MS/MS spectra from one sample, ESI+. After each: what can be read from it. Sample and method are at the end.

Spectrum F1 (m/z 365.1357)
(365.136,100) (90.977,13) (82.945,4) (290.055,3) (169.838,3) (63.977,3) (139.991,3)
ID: Ion formula C20H22NaO5+; adduct and structure open. Another ion of the same compound would help confirm this. Observed at 7.5 min.

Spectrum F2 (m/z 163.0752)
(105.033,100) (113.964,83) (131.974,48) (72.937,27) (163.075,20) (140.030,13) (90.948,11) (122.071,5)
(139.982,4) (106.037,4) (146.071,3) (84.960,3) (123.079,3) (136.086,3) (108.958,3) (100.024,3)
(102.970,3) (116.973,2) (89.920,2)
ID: Ion formula C10H11O2+; adduct and structure open. Observed at 7.5 min.

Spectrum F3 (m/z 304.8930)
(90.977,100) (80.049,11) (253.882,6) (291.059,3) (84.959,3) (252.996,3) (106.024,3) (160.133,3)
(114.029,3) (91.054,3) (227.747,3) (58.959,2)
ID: Reads as inorganic or metal-containing ion. Confidence 0.80. Observed at 7.5 min.

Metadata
Instrument: Q Exactive
This injection: method: Kinetex 2.6 um C18; run type: blank
Data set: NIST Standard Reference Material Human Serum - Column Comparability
